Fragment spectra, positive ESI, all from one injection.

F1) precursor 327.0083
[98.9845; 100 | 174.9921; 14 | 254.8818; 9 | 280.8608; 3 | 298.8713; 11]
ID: Best ion formula, uncertain: C9H19Cl3O4P+. (p = 0.66). Retention 893 s.
Chance of each structure for C9H18Cl3O4P [M+H]+: Tris(1-chloro-2-propyl)phosphate, CC(CCl)OP(=O)(OC(C)CCl)OC(C)CCl: 22%; other: 78%

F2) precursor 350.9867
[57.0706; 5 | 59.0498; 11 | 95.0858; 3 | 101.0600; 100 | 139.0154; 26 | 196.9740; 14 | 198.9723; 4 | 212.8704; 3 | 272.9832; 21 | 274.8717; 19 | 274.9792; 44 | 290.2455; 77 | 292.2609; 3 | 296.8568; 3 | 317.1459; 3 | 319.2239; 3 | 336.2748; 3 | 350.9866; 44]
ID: Best ion formula, uncertain: C9H18Cl3NaO4P+. The selected precursor is its M+2 isotope peak. Retention 912 s.

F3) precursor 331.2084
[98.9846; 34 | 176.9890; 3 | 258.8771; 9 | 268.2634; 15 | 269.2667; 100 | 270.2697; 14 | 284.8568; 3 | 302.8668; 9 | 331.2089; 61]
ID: Composition C15H32NaO6+; not identified further. This ion alone may not settle the call. Much of the strong signal is not assigned to this ion. Retention 905 s.

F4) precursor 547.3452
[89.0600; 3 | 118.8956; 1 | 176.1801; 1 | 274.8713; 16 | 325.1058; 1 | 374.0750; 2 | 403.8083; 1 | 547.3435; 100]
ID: Best ion formula, uncertain: C26H52NaO10+. This ion alone may not settle the call. Retention 897 s.

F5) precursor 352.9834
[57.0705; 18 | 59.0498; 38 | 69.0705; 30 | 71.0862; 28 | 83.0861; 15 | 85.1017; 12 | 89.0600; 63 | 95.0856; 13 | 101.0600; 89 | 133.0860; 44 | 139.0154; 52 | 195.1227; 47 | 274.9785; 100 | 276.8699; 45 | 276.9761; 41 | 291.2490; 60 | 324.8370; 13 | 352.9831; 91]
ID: Small ions: 133.0860 C6H13O3+, 101.0600 C5H9O2+, 95.0856 C7H11+, 89.0600 C4H9O2+, 85.1017 C6H13+, 83.0861 C6H11+, 71.0862 C5H11+, 69.0705 C5H9+, 59.0498 C3H7O+, 57.0705 C4H9+. Often a marker: 133.0860 (polyethylene glycol unit), 89.0600 (polyethylene glycol unit); isomers are possible. Retention 893 s.

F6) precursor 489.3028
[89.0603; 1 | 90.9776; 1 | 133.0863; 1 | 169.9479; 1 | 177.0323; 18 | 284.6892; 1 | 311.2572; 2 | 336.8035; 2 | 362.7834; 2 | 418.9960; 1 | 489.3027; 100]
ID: Likely formula C23H46O9 ([M+Na]+, ion C23H46NaO9+). This ion alone may not settle the call. (p = 0.90). Retention 889 s.
Fragment ions: 89.0603: C4H9O2+; 133.0863: C6H13O3+; 311.2572: C17H36NaO3+; 489.3027: C23H46NaO9+ (precursor)

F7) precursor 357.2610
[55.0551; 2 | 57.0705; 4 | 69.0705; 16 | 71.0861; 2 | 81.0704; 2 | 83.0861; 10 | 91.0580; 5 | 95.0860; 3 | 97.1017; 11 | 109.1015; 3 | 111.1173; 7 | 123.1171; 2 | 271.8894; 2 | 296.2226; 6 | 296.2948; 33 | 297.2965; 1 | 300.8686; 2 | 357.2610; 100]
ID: Small ions: 123.1171 C9H15+, 111.1173 C8H15+, 109.1015 C8H13+, 97.1017 C7H13+, 95.0860 C7H11+, 83.0861 C6H11+, 81.0704 C6H9+, 71.0861 C5H11+, 69.0705 C5H9+, 57.0705 C4H9+. Retention 901 s.

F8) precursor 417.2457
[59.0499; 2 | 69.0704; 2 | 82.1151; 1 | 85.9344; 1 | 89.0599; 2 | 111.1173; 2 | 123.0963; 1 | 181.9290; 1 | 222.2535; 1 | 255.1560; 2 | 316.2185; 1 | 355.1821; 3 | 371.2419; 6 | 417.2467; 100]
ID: Precursor loses CH2O2 to 371.2419. Small ions: 111.1173 C8H15+, 89.0599 C4H9O2+, 69.0704 C5H9+. Often a marker: 89.0599 (polyethylene glycol unit); isomers are possible. Retention 896 s.

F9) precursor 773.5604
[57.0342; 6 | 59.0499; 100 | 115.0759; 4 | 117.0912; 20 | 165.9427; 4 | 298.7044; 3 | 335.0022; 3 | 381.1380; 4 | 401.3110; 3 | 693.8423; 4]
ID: Likely CC(O)COC(C)COC(C)COC(C)COC(C)COC(C)COC(C)COC(C)COC(C)COC(C)COC(C)COC(C)COC(C)CO (C39H80O14, [M+H]+). (p = 0.76). Retention 926 s.
Chance of each structure for C39H80O14 [M+H]+: CC(O)COC(C)COC(C)COC(C)COC(C)COC(C)COC(C)COC(C)COC(C)COC(C)COC(C)COC(C)COC(C)CO: 76%; other: 24%
Fragment ions: 57.0342: C3H5O+; 59.0499: C3H7O+; 115.0759: C6H11O2+; 117.0912: C6H13O2+

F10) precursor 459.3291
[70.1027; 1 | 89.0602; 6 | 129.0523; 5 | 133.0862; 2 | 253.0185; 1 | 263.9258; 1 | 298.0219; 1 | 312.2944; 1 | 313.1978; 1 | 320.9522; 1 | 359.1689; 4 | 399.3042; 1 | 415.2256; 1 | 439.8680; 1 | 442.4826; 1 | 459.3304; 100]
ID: Best ion formula, uncertain: C23H48NaO7+. This scan alone may not settle the call. Retention 923 s.

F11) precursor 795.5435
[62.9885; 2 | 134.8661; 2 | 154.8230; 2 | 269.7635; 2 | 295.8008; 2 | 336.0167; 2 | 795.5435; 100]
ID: Best ion formula, uncertain: C39H80NaO14+. This ion alone may not settle the call. Retention 921 s.

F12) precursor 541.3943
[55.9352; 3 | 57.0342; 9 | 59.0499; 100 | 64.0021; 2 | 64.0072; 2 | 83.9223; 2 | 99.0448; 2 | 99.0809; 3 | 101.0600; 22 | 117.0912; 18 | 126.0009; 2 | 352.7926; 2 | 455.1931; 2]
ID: Likely PPG (9), CC(O)COC(C)COC(C)COC(C)COC(C)COC(C)COC(C)COC(C)COC(C)CO (C27H56O10, [M+H]+). (p = 0.71). Retention 889 s.
Chance of each structure for C27H56O10 [M+H]+: PPG (9), CC(O)COC(C)COC(C)COC(C)COC(C)COC(C)COC(C)COC(C)COC(C)CO: 71%; other: 29%
Fragment ions: 57.0342: C3H5O+; 59.0499: C3H7O+; 101.0600: C5H9O2+; 117.0912: C6H13O2+

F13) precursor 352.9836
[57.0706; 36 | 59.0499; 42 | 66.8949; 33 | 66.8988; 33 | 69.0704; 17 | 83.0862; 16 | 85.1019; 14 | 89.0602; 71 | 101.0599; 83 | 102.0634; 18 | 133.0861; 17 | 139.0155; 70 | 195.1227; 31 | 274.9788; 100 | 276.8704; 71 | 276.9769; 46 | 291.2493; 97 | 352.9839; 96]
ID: Small ions: 133.0861 C6H13O3+, 101.0599 C5H9O2+, 89.0602 C4H9O2+, 85.1019 C6H13+, 83.0862 C6H11+, 69.0704 C5H9+. Often a marker: 133.0861 (polyethylene glycol unit), 89.0602 (polyethylene glycol unit); isomers are possible. Retention 921 s.

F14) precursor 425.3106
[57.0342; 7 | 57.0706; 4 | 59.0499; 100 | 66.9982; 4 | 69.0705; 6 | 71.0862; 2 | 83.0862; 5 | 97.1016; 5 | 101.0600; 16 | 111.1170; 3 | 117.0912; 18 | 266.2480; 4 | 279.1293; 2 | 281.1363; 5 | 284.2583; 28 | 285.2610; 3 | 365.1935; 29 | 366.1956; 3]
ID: Likely PPG (7), CC(O)COC(C)COC(C)COC(C)COC(C)COC(C)COC(C)CO or a close isomer (C21H44O8, [M+H]+). (p = 0.89). Retention 898 s.
Chance of each structure for C21H44O8 [M+H]+: PPG (7), CC(O)COC(C)COC(C)COC(C)COC(C)COC(C)COC(C)CO: 49%; OCCCOCCCOCCCOCCCOCCCOCCCOCCCO: 3%; other: 48%
Fragment ions: 57.0342: C3H5O+; 59.0499: C3H7O+; 69.0705: C5H9+; 83.0862: C6H11+; 97.1016: C7H13+; 101.0600: C5H9O2+; 117.0912: C6H13O2+

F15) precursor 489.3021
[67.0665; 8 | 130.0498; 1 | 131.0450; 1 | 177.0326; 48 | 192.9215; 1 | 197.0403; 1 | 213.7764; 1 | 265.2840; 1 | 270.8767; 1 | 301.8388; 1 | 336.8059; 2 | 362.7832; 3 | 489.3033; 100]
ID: Best ion formula, uncertain: C23H46NaO9+. This ion alone may not settle the call. Retention 913 s.

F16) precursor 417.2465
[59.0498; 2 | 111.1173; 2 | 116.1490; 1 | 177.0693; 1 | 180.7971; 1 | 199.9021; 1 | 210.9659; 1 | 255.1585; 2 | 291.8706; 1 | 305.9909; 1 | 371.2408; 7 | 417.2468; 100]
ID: Small ions: 111.1173 C8H15+, 59.0498 C3H7O+. Retention 922 s.

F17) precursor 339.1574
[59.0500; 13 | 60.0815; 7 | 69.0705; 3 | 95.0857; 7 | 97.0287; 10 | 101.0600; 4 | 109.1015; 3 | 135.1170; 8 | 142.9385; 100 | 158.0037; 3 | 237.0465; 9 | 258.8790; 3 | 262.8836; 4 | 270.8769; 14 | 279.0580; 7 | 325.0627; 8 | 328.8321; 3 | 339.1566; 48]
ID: Small ions: 135.1170 C10H15+, 97.0287 C5H5O2+, 95.0857 C7H11+, 60.0815 C3H10N+. Retention 903 s.

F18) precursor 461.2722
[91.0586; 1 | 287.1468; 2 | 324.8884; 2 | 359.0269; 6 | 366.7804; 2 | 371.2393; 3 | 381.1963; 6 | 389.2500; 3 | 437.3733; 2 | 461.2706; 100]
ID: Likely siloxane background ion. This scan alone may not settle the call. (p = 0.93). Retention 889 s.

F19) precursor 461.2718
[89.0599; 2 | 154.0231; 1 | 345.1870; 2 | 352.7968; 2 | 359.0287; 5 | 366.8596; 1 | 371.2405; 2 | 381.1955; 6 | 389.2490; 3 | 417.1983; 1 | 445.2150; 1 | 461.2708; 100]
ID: Likely siloxane background ion. This scan alone may not settle the call. (p = 0.93). Retention 921 s.

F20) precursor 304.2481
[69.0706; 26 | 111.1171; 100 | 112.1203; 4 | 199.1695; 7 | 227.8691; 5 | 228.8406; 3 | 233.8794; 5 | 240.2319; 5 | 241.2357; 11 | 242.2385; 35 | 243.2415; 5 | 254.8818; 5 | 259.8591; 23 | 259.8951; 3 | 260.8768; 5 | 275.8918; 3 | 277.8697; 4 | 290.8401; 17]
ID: Tentatively 2,2,4-Trimethyl-1,3-pentadienol diisobutyrate, CC(C)C(=O)OCC(C)(C)C(OC(=O)C(C)C)C(C)C (C16H30O4, [M+NH4]+). (p = 0.69). Retention 902 s.
Chance of each structure for C16H30O4 [M+NH4]+: 2,2,4-Trimethyl-1,3-pentadienol diisobutyrate, CC(C)C(=O)OCC(C)(C)C(OC(=O)C(C)C)C(C)C: 69%; (3-butanoyloxy-2,2,4-trimethylpentyl) butanoate, CCCC(=O)OCC(C)(C)C(OC(=O)CCC)C(C)C: 5%; other: 26%
Fragment ions: 69.0706: C5H9+; 111.1171: C8H15+; 199.1695: C12H23O2+; 240.2319: C15H30NO+ (loss of CH2O2 + H2O)

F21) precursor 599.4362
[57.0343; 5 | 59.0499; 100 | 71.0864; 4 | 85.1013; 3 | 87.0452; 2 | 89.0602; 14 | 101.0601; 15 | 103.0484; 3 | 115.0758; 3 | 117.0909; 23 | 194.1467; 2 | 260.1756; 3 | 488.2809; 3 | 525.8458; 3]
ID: Tentatively CC(O)COC(C)COC(C)COC(C)COC(C)COCC(C)OCC(C)OCC(C)OCC(C)OCC(C)O or a related isomer (C30H62O11, [M+H]+). Class: Organooxygen compounds. (p = 0.52). Retention 939 s.
Chance of each structure for C30H62O11 [M+H]+: PPG (10), CC(O)COC(C)COC(C)COC(C)COC(C)COC(C)COC(C)COC(C)COC(C)COC(C)CO: 30%; CC(O)COC(C)COC(C)COC(C)COC(C)COCC(C)OCC(C)OCC(C)OCC(C)OCC(C)O: 13%; other: 57%
Fragment ions: 57.0343: C3H5O+; 59.0499: C3H7O+; 89.0602: C4H9O2+; 101.0601: C5H9O2+; 117.0909: C6H13O2+

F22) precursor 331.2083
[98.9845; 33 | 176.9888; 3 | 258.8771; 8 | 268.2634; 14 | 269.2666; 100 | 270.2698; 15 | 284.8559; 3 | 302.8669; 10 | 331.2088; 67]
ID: Composition C15H32NaO6+; not identified further. This ion alone may not settle the call. Much of the strong signal is not assigned to this ion. Retention 927 s.

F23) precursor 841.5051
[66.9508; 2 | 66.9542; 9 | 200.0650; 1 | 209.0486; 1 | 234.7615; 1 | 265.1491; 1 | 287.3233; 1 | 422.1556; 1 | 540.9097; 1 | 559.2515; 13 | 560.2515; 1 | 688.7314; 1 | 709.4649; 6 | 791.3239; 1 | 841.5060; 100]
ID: Best ion formula, uncertain: C46H74NaO12+. This scan alone may not settle the call. (p = 0.71). Retention 933 s.
Fragment ions: 559.2515: C28H40NaO10+; 709.4649: C41H66NaO8+; 841.5060: C46H74NaO12+ (precursor)

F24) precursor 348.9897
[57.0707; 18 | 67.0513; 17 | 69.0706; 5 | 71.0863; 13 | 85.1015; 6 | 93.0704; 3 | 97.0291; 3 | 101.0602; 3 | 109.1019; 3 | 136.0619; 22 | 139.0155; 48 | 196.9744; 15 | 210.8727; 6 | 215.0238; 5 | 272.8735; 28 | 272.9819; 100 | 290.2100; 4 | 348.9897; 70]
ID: Likely Tris(1-chloro-2-propyl)phosphate, CC(CCl)OP(=O)(OC(C)CCl)OC(C)CCl or a close isomer (C9H18Cl3O4P, [M+Na]+). (p = 0.80). Retention 918 s.
Chance of each structure for C9H18Cl3O4P [M+Na]+: Tris(1-chloro-2-propyl)phosphate, CC(CCl)OP(=O)(OC(C)CCl)OC(C)CCl: 47%; Tris(3-chloropropyl) phosphate, O=P(OCCCCl)(OCCCCl)OCCCCl: 9%; Tris(2-chloropropyl) phosphate, CC(Cl)COP(=O)(OCC(C)Cl)OCC(C)Cl: 6%; bis(1-chloropropan-2-yl) 2-chloropropyl phosphate, CC(Cl)COP(=O)(OC(C)CCl)OC(C)CCl: 5%; other: 33%
Fragment ions: 57.0707: C4H9+; 69.0706: C5H9+; 71.0863: C5H11+; 85.1015: C6H13+; 272.9819: C6H13Cl2NaO4P+ (loss of C3H5Cl); 348.9897: C9H18Cl3NaO4P+ (precursor)

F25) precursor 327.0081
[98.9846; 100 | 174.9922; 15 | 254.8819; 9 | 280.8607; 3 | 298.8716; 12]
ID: Best ion formula, uncertain: C9H19Cl3O4P+. Retention 940 s.

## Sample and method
Source: Bathymodiolus brooksi
MS platform: Q Exactive
Preparation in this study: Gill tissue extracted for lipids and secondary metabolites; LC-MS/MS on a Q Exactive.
Material: gill tissue
Dataset: Bathymodiolus comp
Keywords: metabolomics
MassIVE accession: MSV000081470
